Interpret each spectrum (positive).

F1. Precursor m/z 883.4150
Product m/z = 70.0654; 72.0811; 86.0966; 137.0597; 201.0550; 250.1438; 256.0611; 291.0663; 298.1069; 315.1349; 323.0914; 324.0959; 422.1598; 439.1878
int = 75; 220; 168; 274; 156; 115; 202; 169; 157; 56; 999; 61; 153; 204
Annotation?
Low-mass fragments fit 86.0966 C5H12N+, 72.0811 C4H10N+, 70.0654 C4H8N+. Eluted at 3.9 min.

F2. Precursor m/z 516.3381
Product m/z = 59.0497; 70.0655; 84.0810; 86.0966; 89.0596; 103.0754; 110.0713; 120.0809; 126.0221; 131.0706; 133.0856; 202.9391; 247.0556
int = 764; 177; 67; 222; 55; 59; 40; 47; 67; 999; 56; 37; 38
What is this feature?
Low-mass fragments fit 131.0706 C6H11O3+, 103.0754 C5H11O2+, 89.0596 C4H9O2+, 86.0966 C5H12N+, 84.0810 C5H10N+, 70.0655 C4H8N+, 59.0497 C3H7O+. Eluted at 3.8 min.

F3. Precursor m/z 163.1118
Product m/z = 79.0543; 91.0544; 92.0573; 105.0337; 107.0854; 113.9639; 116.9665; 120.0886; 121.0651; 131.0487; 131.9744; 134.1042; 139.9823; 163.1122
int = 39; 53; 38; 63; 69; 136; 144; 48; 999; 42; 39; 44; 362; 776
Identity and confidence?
Ion C11H15O+, likely [M+H]+ of C11H14O; structure open. Eluted at 3.7 min.
Ranked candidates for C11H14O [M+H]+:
  4'-Isopropylacetophenone, CC(=O)c1ccc(C(C)C)cc1: 0.44
  other: 0.56
Peaks:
  m/z 163.1122 precursor
  m/z 121.0651 C8H9O+ loss of C3H6
  m/z 107.0854 C8H11+ loss of C3H4O
  m/z 105.0337 C7H5O+ loss of C4H10
  m/z 91.0544 C7H7+ loss of C4H8O

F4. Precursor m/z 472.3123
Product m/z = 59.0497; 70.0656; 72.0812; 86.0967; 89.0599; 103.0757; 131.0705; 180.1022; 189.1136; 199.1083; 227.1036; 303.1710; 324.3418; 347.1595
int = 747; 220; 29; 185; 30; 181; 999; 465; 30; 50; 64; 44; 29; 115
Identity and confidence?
Low-mass fragments fit 131.0705 C6H11O3+, 103.0757 C5H11O2+, 86.0967 C5H12N+, 70.0656 C4H8N+, 59.0497 C3H7O+. Eluted at 3.7 min.

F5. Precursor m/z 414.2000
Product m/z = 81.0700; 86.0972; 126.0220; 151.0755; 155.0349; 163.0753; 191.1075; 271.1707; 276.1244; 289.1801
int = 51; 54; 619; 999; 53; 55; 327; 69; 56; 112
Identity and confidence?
Low-mass fragments fit 155.0349 C7H7O4+, 86.0972 C5H12N+, 81.0700 C6H9+. Eluted at 3.9 min.

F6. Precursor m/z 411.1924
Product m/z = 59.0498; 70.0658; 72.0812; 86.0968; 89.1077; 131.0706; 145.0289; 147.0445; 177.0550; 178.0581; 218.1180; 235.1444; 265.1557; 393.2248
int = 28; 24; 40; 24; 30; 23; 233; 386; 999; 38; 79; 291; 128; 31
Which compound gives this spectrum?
Likely COc1cc(C=CC(=O)NCCCCNC(=O)C=Cc2ccc(O)cc2)ccc1O (C23H26N2O5, [M+H]+). Class: Cinnamic acids and derivatives. Eluted at 3.6 min.
Ranked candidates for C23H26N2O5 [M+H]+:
  COc1cc(C=CC(=O)NCCCCNC(=O)C=Cc2ccc(O)cc2)ccc1O: 0.72
  Coumaroyl feruloylputrescine, COc1cc(C=CC(=O)N(CCCCN)C(=O)C=Cc2ccc(O)cc2)ccc1O: 0.04
  other: 0.24
Peaks:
  m/z 265.1557 C14H21N2O3+
  m/z 235.1444 C13H19N2O2+ (*NCCCCNC(=O)C=Cc1ccc(O)cc1)
  m/z 218.1180 C13H16NO2+ (*CCCCNC(=O)C=Cc1ccc(O)cc1)
  m/z 177.0550 C10H9O3+ feruloyl acylium
  m/z 147.0445 C9H7O2+ coumaroyl acylium
  m/z 145.0289 C9H5O2+

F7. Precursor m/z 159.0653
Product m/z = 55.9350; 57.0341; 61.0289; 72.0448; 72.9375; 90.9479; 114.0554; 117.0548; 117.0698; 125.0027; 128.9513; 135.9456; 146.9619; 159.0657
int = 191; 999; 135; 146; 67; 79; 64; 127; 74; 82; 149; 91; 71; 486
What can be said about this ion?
Ion formula probably C7H11O4+. Possibly formed in the source. Eluted at 3.6 min.
Peaks:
  m/z 159.0657 precursor
  m/z 117.0548 C5H9O3+ loss of C2H2O
  m/z 61.0289 C2H5O2+ loss of C5H6O2
  m/z 57.0341 C3H5O+

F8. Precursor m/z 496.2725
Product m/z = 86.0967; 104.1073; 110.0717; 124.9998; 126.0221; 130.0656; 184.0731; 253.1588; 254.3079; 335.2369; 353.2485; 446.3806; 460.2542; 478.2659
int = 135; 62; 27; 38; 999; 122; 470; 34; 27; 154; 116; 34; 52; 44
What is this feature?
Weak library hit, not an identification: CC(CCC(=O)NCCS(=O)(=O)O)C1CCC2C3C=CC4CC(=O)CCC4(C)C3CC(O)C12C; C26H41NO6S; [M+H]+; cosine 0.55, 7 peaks. Low-mass fragments fit 130.0656 C9H8N+, 104.1073 C5H14NO+, 86.0967 C5H12N+. Eluted at 3.8 min.

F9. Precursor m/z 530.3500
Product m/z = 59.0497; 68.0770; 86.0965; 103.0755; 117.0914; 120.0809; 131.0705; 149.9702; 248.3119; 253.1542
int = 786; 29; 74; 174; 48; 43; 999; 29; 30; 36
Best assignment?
Formula candidates: C31H48NO6+ 0.11. Low-mass fragments fit 131.0705 C6H11O3+, 103.0755 C5H11O2+, 86.0965 C5H12N+, 59.0497 C3H7O+. Eluted at 4.1 min.

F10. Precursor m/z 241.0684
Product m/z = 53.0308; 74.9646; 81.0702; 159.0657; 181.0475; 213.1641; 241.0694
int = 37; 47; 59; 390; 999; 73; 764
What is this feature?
Tentatively triacetin, CC(=O)OCC(COC(C)=O)OC(C)=O (C9H14O6, [M+Na]+). Class: Glycerolipids. Eluted at 3.6 min.
Ranked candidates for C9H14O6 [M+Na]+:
  triacetin, CC(=O)OCC(COC(C)=O)OC(C)=O: 0.63
  other: 0.37
Peaks:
  m/z 241.0694 precursor
  m/z 181.0475 C7H10NaO4+ loss of C2H4O2
  m/z 159.0657 C7H11O4+ loss of C2H3NaO2
  m/z 81.0702 C6H9+

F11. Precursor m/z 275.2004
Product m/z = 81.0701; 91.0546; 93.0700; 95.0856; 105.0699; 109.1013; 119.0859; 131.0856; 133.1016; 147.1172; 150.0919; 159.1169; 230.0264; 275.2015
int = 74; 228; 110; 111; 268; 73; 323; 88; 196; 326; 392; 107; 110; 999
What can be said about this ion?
Composition C18H27O2+; not identified further. Eluted at 3.6 min.
Peaks:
  m/z 275.2015 precursor
  m/z 159.1169 C12H15+
  m/z 147.1172 C11H15+
  m/z 133.1016 C10H13+
  m/z 131.0856 C10H11+
  m/z 119.0859 C9H11+
  m/z 109.1013 C8H13+
  m/z 105.0699 C8H9+
  m/z 95.0856 C7H11+
  m/z 93.0700 C7H9+
  m/z 91.0546 C7H7+
  m/z 81.0701 C6H9+

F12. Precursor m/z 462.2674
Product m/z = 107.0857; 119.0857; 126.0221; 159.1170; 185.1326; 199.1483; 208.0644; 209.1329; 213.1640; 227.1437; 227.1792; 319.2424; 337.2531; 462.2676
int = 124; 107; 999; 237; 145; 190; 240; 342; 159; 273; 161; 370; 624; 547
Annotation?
Ion formula probably C26H40NO4S+. Eluted at 4.0 min.
Peaks:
  m/z 462.2676 precursor
  m/z 337.2531 C24H33O+
  m/z 319.2424 C24H31+
  m/z 227.1792 C17H23+
  m/z 227.1437 C16H19O+
  m/z 213.1640 C16H21+
  m/z 209.1329 C16H17+
  m/z 208.0644 C7H14NO4S+
  m/z 199.1483 C15H19+
  m/z 185.1326 C14H17+
  m/z 159.1170 C12H15+
  m/z 126.0221 C2H8NO3S+
  m/z 119.0857 C9H11+
  m/z 107.0857 C8H11+

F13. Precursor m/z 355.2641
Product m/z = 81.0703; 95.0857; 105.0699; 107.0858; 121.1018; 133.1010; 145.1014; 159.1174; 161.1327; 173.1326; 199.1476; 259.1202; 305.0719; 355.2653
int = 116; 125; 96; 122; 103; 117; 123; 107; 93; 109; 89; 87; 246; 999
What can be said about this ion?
Ion formula probably C24H35O2+. Eluted at 4.0 min.
Peaks:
  m/z 355.2653 precursor
  m/z 199.1476 C15H19+
  m/z 173.1326 C13H17+
  m/z 161.1327 C12H17+
  m/z 159.1174 C12H15+
  m/z 145.1014 C11H13+
  m/z 133.1010 C10H13+
  m/z 121.1018 C9H13+
  m/z 107.0858 C8H11+
  m/z 105.0699 C8H9+
  m/z 95.0857 C7H11+
  m/z 81.0703 C6H9+

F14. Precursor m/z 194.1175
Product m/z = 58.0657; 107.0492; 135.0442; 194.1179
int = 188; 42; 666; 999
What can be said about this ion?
Tentatively (4-carboxyphenyl)methyl-trimethylazanium, C[N+](C)(C)Cc1ccc(C(=O)O)cc1 (C11H16NO2, [M]+). Eluted at 3.9 min.
Ranked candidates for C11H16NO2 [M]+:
  (4-carboxyphenyl)methyl-trimethylazanium, C[N+](C)(C)Cc1ccc(C(=O)O)cc1: 0.58
  (3-carboxyphenyl)methyl-trimethylazanium, C[N+](C)(C)Cc1cccc(C(=O)O)c1: 0.06
  other: 0.36
Peaks:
  m/z 194.1179 precursor
  m/z 135.0442 C8H7O2+ loss of C3H9N
  m/z 107.0492 C7H7O+ loss of C4H9NO
  m/z 58.0657 C3H8N+

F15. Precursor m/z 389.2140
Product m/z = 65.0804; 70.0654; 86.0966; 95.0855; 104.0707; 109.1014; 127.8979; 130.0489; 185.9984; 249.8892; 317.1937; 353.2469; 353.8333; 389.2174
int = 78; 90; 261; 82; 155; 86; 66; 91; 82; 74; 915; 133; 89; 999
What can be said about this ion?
Low-mass fragments fit 109.1014 C8H13+, 104.0707 C4H10NO2+, 95.0855 C7H11+, 86.0966 C5H12N+, 70.0654 C4H8N+. Eluted at 3.6 min.

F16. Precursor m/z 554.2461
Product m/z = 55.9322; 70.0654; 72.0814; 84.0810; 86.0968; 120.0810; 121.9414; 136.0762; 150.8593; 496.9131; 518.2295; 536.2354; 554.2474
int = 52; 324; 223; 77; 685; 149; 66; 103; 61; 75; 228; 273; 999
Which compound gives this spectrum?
Neutral losses: H2O to 536.2354. Low-mass fragments fit 136.0762 C8H10NO+, 120.0810 C8H10N+, 86.0968 C5H12N+, 84.0810 C5H10N+, 72.0814 C4H10N+, 70.0654 C4H8N+. Eluted at 3.7 min.

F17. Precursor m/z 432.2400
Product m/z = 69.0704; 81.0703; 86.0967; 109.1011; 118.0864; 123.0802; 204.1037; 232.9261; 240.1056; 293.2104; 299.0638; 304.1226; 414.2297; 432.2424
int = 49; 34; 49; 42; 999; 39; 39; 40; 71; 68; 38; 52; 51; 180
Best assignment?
Ion formula probably C21H38NO6S+. A better scan would help confirm this. Eluted at 3.9 min.
Peaks:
  m/z 432.2424 precursor
  m/z 414.2297 C21H36NO5S+ loss of H2O
  m/z 304.1226 C13H22NO5S+
  m/z 293.2104 C18H29O3+
  m/z 240.1056 C12H18NO2S+
  m/z 118.0864 C5H12NO2+
  m/z 109.1011 C8H13+
  m/z 86.0967 C5H12N+
  m/z 69.0704 C5H9+

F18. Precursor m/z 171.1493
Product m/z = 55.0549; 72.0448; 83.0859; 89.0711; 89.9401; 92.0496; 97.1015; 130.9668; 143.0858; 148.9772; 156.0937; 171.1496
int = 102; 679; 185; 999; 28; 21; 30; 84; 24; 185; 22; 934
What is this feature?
Ion C9H19N2O+, likely [M+H]+ of C9H18N2O; structure open. Eluted at 3.7 min.
Ranked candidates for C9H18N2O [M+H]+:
  3-Cyclohexyl-1,1-dimethylurea, CN(C)C(=O)NC1CCCCC1: 0.28
  other: 0.72
Peaks:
  m/z 171.1496 precursor
  m/z 89.0711 C3H9N2O+ loss of C6H10
  m/z 83.0859 C6H11+ loss of C3H8N2O
  m/z 72.0448 C3H6NO+ loss of C6H13N
  m/z 55.0549 C4H7+

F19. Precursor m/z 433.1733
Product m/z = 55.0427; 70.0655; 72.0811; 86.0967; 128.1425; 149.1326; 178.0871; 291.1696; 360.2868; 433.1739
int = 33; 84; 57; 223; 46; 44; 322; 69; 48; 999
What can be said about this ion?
Ion formula probably C23H26N2NaO5+. A better scan would help confirm this. Eluted at 3.5 min.
Peaks:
  m/z 433.1739 precursor
  m/z 178.0871 C10H12NO2+
  m/z 149.1326 C11H17+
  m/z 86.0967 C5H12N+
  m/z 72.0811 C4H10N+
  m/z 70.0655 C4H8N+

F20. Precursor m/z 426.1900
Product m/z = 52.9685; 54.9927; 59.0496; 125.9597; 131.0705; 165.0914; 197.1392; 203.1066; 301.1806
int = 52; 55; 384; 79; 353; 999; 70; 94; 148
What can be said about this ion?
Low-mass fragments fit 131.0705 C6H11O3+, 59.0496 C3H7O+. Eluted at 3.9 min.

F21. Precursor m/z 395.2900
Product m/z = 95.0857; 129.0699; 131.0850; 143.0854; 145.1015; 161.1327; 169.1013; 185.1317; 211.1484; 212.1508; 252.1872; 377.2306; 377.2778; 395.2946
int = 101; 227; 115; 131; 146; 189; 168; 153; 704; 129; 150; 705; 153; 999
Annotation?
Low-mass fragments fit 169.1013 C13H13+, 161.1327 C12H17+, 145.1015 C11H13+, 143.0854 C11H11+, 131.0850 C10H11+, 129.0699 C10H9+, 95.0857 C7H11+. Eluted at 4.1 min.

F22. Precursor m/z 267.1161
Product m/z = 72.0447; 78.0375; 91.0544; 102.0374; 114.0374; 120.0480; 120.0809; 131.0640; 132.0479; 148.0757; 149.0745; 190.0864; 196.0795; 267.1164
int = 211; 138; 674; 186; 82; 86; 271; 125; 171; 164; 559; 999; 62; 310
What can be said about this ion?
Tentatively 3-[(2-phenylacetyl)amino]-N-(2-sulfanylethyl)propanamide, O=C(CCNC(=O)Cc1ccccc1)NCCS (C13H18N2O2S, [M+H]+). Eluted at 3.8 min.
Ranked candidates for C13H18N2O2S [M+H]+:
  3-[(2-phenylacetyl)amino]-N-(2-sulfanylethyl)propanamide, O=C(CCNC(=O)Cc1ccccc1)NCCS: 0.65
  other: 0.35
Peaks:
  m/z 267.1164 precursor
  m/z 196.0795 C10H14NOS+ loss of C3H5NO
  m/z 190.0864 C11H12NO2+ loss of C2H7NS
  m/z 149.0745 C5H13N2OS+
  m/z 148.0757 C9H10NO+
  m/z 132.0479 C5H10NOS+
  m/z 131.0640 C5H11N2S+
  m/z 120.0809 C8H10N+
  m/z 120.0480 C4H10NOS+
  m/z 114.0374 C5H8NS+
  m/z 102.0374 C4H8NS+
  m/z 91.0544 C7H7+
  m/z 78.0375 C2H8NS+
  m/z 72.0447 C3H6NO+

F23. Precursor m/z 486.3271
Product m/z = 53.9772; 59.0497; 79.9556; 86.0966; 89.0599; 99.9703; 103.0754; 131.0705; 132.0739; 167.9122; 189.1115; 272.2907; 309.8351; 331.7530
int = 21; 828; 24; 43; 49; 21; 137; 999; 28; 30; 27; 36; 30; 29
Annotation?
Formula candidates: C22H48NO10+ 0.70. If right, neutral C22H44O10, [M+NH4]+. If C22H48NO10+: fragments: 131.0705 C6H11O3+, 103.0754 C5H11O2+, 89.0599 C4H9O2+, 59.0497 C3H7O+. Eluted at 4.0 min.

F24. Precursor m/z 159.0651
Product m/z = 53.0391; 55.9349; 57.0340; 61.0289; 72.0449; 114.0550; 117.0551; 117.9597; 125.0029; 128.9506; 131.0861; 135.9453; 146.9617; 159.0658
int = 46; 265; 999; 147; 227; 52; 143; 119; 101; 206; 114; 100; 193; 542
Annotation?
Ion formula probably C7H11O4+. Possibly formed in the source. Eluted at 4.1 min.

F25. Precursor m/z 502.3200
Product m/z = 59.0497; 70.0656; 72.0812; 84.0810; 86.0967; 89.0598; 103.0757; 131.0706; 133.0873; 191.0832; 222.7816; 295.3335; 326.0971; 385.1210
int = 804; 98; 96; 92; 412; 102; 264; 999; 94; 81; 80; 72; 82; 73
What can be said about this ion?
Ion formula probably C22H48NO11+. Eluted at 3.6 min.
Peaks:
  m/z 131.0706 C6H11O3+
  m/z 103.0757 C5H11O2+
  m/z 89.0598 C4H9O2+
  m/z 59.0497 C3H7O+

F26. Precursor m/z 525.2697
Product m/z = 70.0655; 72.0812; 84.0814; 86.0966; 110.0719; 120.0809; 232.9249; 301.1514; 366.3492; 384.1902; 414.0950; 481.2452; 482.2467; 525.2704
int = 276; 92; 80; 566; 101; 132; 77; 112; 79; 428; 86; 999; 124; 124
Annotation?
Ion formula probably C26H38N4NaO6+. Eluted at 3.6 min.
Peaks:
  m/z 525.2704 precursor
  m/z 384.1902 C19H27N3NaO4+
  m/z 120.0809 C8H10N+
  m/z 110.0719 C5H8N3+
  m/z 86.0966 C5H12N+
  m/z 84.0814 C5H10N+
  m/z 72.0812 C4H10N+
  m/z 70.0655 C4H8N+

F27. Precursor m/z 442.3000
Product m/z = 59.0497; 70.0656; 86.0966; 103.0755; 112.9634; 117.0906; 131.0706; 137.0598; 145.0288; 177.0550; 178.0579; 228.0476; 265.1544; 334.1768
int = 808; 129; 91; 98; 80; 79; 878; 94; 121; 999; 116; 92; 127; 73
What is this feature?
Low-mass fragments fit 131.0706 C6H11O3+, 103.0755 C5H11O2+, 86.0966 C5H12N+, 70.0656 C4H8N+, 59.0497 C3H7O+. Eluted at 4.0 min.

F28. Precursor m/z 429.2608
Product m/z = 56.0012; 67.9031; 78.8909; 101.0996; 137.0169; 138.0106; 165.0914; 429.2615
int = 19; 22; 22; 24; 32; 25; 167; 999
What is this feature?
Ion C24H38NaO5+, likely [M+Na]+ of C24H38O5; structure open. Class: Steroids and steroid derivatives. This ion alone may not settle the call. Eluted at 4.1 min.
Peaks:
  m/z 429.2615 precursor
  m/z 165.0914 C10H13O2+

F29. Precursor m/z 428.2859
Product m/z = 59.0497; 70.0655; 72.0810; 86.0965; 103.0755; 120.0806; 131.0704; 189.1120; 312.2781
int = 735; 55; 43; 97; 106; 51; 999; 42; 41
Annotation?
Ion C19H42NO9+, likely [M+NH4]+ of C19H38O9; structure open. Eluted at 3.6 min.
Peaks:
  m/z 189.1120 C9H17O4+
  m/z 131.0704 C6H11O3+
  m/z 103.0755 C5H11O2+
  m/z 59.0497 C3H7O+

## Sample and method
Organism or sample type: Mus musculus
Mass spectrometer: Q Exactive
Extract: methanol-water (1:1)
Method: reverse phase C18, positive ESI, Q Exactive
Study: ABX 3D Mouse Plates 1-16
